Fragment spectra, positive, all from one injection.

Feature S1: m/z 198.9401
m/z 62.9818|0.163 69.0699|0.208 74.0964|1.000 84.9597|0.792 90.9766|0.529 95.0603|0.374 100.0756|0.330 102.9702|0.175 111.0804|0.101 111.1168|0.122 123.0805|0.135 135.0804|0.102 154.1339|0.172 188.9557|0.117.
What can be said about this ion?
Reads as inorganic or metal-containing ion. This scan alone may not settle the call. Retention 0.7 min.

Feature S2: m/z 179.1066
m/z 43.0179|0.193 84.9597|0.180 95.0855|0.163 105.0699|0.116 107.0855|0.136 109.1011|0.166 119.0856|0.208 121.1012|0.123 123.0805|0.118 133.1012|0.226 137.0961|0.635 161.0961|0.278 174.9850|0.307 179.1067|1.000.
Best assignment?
Ion C11H15O2+, likely [M+H]+ of C11H14O2; structure open. Retention 0.7 min.
Fragment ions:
43.0179 = C2H3O+
95.0855 = C7H11+ loss of C4H4O2
105.0699 = C8H9+ loss of C3H6O2
107.0855 = C8H11+ loss of C3H4O2
109.1011 = C8H13+ loss of C3H2O2
119.0856 = C9H11+ loss of C2H4O2
133.1012 = C10H13+ loss of CH2O2
161.0961 = C11H13O+ loss of H2O
179.1067 = C11H15O2+ precursor
Structure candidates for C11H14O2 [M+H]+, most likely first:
3-acetyl-2,4,4-trimethylcyclohexa-2,5-dien-1-one, CC(=O)C1=C(C)C(=O)C=CC1(C)C (0.16)
2,6-dimethyl-6-(2-oxopropyl)cyclohexa-2,4-dien-1-one, CC(=O)CC1(C)C=CC=C(C)C1=O (0.10)
5-acetyl-4,6,6-trimethylcyclohexa-2,4-dien-1-one, CC(=O)C1=C(C)C=CC(=O)C1(C)C (0.07)
none of these (0.67)

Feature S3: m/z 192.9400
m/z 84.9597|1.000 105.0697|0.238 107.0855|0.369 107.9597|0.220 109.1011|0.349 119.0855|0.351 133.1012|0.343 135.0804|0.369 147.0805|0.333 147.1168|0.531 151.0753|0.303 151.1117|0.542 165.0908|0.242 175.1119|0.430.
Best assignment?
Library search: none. Formula: undetermined. Retention 0.7 min.

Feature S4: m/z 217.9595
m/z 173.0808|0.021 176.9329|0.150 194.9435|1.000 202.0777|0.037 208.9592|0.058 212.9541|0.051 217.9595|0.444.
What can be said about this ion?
Reads as salt cluster ion (C4H7NO3NaK2+). Retention 0.4 min.

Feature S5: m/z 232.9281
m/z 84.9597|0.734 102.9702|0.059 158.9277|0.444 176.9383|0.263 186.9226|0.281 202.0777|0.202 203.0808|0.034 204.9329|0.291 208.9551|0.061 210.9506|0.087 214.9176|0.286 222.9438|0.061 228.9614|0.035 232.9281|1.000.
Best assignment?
Reads as inorganic or metal-containing ion. Retention 0.7 min.

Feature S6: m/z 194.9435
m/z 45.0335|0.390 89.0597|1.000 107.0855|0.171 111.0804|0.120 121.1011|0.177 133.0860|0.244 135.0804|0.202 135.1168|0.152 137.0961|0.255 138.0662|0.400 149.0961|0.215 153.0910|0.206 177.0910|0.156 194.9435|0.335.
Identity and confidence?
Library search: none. Formula: undetermined. Retention 0.5 min.

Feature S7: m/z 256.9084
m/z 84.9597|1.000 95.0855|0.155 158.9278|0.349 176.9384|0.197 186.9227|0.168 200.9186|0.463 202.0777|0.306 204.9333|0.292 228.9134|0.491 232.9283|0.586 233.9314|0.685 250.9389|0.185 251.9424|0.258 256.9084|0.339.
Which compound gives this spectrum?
Reads as inorganic or metal-containing ion. Retention 0.7 min.

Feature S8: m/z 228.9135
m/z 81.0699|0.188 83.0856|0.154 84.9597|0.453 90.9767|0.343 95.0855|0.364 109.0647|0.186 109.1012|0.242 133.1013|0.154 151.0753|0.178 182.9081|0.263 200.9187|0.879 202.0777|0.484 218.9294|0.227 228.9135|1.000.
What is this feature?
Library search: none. Formula: undetermined. Losses from the precursor: CO to 200.9187, CH2O2 to 182.9081. Retention 0.7 min.

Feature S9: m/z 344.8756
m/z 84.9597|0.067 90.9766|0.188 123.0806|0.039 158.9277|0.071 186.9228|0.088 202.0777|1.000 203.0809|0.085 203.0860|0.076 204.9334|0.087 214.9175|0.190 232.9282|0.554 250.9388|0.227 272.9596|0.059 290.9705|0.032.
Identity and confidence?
Reads as inorganic or metal-containing ion. Retention 0.7 min.

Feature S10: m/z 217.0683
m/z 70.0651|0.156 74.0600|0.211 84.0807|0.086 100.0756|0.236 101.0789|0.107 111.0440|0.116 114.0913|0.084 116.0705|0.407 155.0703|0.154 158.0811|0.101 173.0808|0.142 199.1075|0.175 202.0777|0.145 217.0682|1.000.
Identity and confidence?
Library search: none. Formula: undetermined. Fragments with one fitting formula: 74.0600 C3H8NO+, 70.0651 C4H8N+. Commonly read as 70.0651 (proline immonium), though other structures fit. Retention 0.8 min.

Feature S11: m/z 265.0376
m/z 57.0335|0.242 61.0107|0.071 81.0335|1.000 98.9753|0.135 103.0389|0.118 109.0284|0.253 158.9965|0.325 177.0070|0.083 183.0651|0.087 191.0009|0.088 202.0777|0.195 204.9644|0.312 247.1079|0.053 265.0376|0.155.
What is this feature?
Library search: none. Formula: undetermined. Fragments with one fitting formula: 109.0284 C6H5O2+, 103.0389 C4H7O3+, 81.0335 C5H5O+, 57.0335 C3H5O+. Retention 0.8 min.

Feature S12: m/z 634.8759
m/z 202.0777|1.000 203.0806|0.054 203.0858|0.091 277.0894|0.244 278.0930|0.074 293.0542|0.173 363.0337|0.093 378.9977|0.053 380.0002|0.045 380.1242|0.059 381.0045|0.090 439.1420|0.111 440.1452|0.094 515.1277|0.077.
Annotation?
Reads as inorganic or metal-containing ion. This scan alone may not settle the call. Retention 0.7 min.

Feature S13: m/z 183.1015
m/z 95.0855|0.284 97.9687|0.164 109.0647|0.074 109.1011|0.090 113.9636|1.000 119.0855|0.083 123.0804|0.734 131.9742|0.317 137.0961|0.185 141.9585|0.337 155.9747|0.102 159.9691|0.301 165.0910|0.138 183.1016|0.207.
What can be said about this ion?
Ion formula C10H15O3+; adduct and structure open. This scan alone may not settle the call. Some main peaks are unassigned, so the spectrum may be mixed. Retention 0.6 min.

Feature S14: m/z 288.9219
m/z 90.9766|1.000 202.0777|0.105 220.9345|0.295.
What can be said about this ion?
Reads as inorganic or metal-containing ion. Retention 0.7 min.

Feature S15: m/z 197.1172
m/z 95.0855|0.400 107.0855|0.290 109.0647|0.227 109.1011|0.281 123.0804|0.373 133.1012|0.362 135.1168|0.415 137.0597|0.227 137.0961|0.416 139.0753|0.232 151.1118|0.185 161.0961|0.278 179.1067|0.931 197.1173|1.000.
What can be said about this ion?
Tentatively Loliolide, CC1(C)CC(O)CC2(C)OC(=O)C=C12 or a related isomer (C11H16O3, [M+H]+). Class: Benzofurans. Retention 0.3 min.
Fragment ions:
95.0855 = C7H11+
107.0855 = C8H11+ loss of C3H6O3
109.0647 = C7H9O+ loss of C4H8O2
109.1011 = C8H13+ loss of C3H4O3
133.1012 = C10H13+ loss of CH2O2 + H2O
135.1168 = C10H15+ loss of CH2O3
137.0597 = C8H9O2+ loss of C3H8O
139.0753 = C8H11O2+ loss of C3H6O
151.1118 = C10H15O+ loss of CH2O2
161.0961 = C11H13O+ loss of 2 H2O
179.1067 = C11H15O2+ loss of H2O
197.1173 = C11H17O3+ precursor
Structure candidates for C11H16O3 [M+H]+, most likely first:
Loliolide, CC1(C)CC(O)CC2(C)OC(=O)C=C12 (0.34)
none of these (0.66)

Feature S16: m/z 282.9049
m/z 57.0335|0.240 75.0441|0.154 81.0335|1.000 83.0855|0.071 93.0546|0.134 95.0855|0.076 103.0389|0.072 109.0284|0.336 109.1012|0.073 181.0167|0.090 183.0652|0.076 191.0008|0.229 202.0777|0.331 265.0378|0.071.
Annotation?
Reads as inorganic or metal-containing ion. This scan alone may not settle the call. Retention 0.7 min.

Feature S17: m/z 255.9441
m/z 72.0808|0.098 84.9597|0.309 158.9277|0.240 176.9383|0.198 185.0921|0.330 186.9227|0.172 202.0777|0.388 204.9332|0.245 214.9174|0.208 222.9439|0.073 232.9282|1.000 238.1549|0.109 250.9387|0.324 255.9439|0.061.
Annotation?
Reads as inorganic or metal-containing ion. Retention 0.7 min.

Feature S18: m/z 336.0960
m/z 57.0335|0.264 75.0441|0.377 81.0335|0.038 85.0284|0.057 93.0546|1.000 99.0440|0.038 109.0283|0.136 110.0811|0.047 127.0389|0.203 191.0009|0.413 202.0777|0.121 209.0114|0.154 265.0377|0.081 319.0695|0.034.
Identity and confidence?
Tentatively O=S(=O)(O)CC1OC(OCC(O)CO)C(O)C(O)C1O or a related isomer (C9H18O10S, [M+NH4]+). Retention 0.8 min.
Fragment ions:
57.0335 = C3H5O+
75.0441 = C3H7O2+
85.0284 = C4H5O2+
93.0546 = C3H9O3+
109.0283 = C6H5O2+
127.0389 = C6H7O3+
191.0009 = C6H7O5S+
209.0114 = C6H9O6S+
265.0377 = C9H13O7S+ loss of H9NO3
Structure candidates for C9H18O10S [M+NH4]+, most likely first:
O=S(=O)(O)CC1OC(OCC(O)CO)C(O)C(O)C1O (0.52)
O=S(=O)(O)CC1OC(OC(CO)CO)C(O)C(O)C1O (0.09)
none of these (0.39)

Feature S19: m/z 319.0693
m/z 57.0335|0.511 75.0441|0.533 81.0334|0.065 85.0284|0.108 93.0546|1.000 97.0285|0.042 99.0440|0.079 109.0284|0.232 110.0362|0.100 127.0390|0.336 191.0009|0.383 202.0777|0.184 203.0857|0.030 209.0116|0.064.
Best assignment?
Tentatively O=S(=O)(O)CC1OC(OCC(O)CO)C(O)C(O)C1O or a related isomer (C9H18O10S, [M+H]+). Retention 0.8 min.
Fragment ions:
57.0335 = C3H5O+
75.0441 = C3H7O2+
81.0334 = C5H5O+
85.0284 = C4H5O2+
93.0546 = C3H9O3+
97.0285 = C5H5O2+
99.0440 = C5H7O2+
109.0284 = C6H5O2+
110.0362 = C6H6O2+•
127.0390 = C6H7O3+
191.0009 = C6H7O5S+
209.0116 = C6H9O6S+
Structure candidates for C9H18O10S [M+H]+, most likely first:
O=S(=O)(O)CC1OC(OCC(O)CO)C(O)C(O)C1O (0.42)
O=S(=O)(O)CC1OC(OC(CO)CO)C(O)C(O)C1O (0.12)
none of these (0.46)

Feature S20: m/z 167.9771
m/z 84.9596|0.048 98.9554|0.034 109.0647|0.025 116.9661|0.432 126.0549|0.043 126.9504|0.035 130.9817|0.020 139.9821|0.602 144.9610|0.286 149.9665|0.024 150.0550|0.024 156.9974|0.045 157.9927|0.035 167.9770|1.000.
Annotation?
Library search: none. Formula: undetermined. Losses from the precursor: CO to 139.9821. Retention 0.6 min.

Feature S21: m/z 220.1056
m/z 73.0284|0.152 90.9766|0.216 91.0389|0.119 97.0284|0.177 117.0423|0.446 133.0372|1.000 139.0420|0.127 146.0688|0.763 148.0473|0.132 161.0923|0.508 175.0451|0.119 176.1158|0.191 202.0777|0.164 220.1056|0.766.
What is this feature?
Tentatively Hercynine, C[N+](C)(C)C(Cc1cnc[nH]1)C(=O)[O-] (C9H15N3O2, [M+Na]+). Retention 0.7 min.
Fragment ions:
73.0284 = C3H5O2+
97.0284 = C5H5O2+
117.0423 = C5H6N2Na+
133.0372 = C5H6N2NaO+ loss of C4H9NO
146.0688 = C6H9N3Na+ loss of C3H6O2
148.0473 = C5H7N3NaO+ loss of C4H8O
176.1158 = C8H15N3Na+ loss of CO2
220.1056 = C9H15N3NaO2+ precursor
Structure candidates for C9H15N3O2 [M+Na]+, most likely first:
Hercynine, C[N+](C)(C)C(Cc1cnc[nH]1)C(=O)[O-] (0.52)
none of these (0.48)

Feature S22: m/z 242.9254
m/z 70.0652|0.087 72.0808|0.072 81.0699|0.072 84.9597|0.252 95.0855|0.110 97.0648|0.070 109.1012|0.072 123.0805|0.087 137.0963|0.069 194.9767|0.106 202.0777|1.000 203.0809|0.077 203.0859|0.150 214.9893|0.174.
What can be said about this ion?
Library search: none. Formula: undetermined. Retention 0.7 min.

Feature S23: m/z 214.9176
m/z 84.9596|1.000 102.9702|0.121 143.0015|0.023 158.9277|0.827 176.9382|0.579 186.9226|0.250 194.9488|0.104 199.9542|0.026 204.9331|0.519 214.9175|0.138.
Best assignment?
Reads as inorganic or metal-containing ion. Retention 0.7 min.

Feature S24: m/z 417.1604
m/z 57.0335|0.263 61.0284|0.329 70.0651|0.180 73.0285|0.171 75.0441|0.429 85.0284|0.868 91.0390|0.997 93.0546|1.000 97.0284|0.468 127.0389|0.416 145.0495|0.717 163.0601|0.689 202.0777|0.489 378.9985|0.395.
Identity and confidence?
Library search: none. Formula: undetermined. Losses from the precursor: C12H20O10 to 93.0546. Fragments with one fitting formula: 163.0601 C6H11O5+, 145.0495 C6H9O4+, 127.0389 C6H7O3+, 97.0284 C5H5O2+, 93.0546 C3H9O3+, 91.0390 C3H7O3+, 85.0284 C4H5O2+, 75.0441 C3H7O2+, 73.0285 C3H5O2+, 70.0651 C4H8N+, 61.0284 C2H5O2+, 57.0335 C3H5O+. Commonly read as 163.0601 (hexose oxonium), 70.0651 (proline immonium), though other structures fit. Retention 0.8 min.

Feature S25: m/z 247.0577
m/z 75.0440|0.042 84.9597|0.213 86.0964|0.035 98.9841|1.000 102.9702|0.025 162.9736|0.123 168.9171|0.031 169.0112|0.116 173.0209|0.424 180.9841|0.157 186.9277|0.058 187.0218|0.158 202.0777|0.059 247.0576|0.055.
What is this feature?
Best ion formula, uncertain: C11H12NaO5+. Another ion of the same compound would help confirm this. Retention 0.8 min.
Fragment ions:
75.0440 = C3H7O2+
169.0112 = C5H6NaO5+ loss of C6H6
173.0209 = C8H6NaO3+ loss of C3H6O2
247.0576 = C11H12NaO5+ precursor

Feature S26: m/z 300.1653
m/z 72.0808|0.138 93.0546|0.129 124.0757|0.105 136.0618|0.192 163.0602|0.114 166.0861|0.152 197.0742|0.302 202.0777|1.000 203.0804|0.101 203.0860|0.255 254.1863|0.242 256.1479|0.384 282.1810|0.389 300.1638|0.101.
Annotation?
Best ion formula, uncertain: C11H26NO8+. The call may need more than this one scan. Retention 0.8 min.

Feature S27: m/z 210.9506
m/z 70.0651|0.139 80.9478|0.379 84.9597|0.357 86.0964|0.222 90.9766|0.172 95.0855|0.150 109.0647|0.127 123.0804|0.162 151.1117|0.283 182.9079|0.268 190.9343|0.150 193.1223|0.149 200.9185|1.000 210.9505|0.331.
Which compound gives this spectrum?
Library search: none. Formula: undetermined. Retention 0.7 min.

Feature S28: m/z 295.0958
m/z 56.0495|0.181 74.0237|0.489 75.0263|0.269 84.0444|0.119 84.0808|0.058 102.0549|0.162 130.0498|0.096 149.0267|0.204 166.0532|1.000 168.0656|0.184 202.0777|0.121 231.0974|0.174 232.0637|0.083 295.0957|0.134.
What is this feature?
Tentatively gamma-Glutamyl-methionine sulfoxide, C[S+]([O-])CCC(NC(=O)CCC(N)C(=O)O)C(=O)O (C10H18N2O6S, [M+H]+). Class: Carboxylic acids and derivatives. Retention 0.8 min.
Fragment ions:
56.0495 = C3H6N+
74.0237 = C2H4NO2+
75.0263 = C3H7S+
84.0444 = C4H6NO+
84.0808 = C5H10N+
102.0549 = C4H8NO2+
130.0498 = C5H8NO3+
149.0267 = C5H9O3S+
166.0532 = C5H12NO3S+
168.0656 = C8H10NO3+
231.0974 = C9H15N2O5+ loss of CH4OS
232.0637 = C9H14NO4S+ loss of CH5NO2
295.0957 = C10H19N2O6S+ precursor
Structure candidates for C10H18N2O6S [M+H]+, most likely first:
gamma-Glutamyl-methionine sulfoxide, C[S+]([O-])CCC(NC(=O)CCC(N)C(=O)O)C(=O)O (0.54)
C[S+]([O-])CCC(NC(=O)C(N)CCC(=O)O)C(=O)O (0.04)
none of these (0.42)

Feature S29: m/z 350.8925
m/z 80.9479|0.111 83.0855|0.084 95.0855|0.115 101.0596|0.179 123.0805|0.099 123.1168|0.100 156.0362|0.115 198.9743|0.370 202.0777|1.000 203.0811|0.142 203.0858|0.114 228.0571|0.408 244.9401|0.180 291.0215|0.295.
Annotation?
Reads as inorganic or metal-containing ion. This scan alone may not settle the call. Retention 0.7 min.

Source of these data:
Source given for the study: environmental samples
Extract: PPL solid-phase extraction
Method: laboratory 19
Material: algae extract
Study: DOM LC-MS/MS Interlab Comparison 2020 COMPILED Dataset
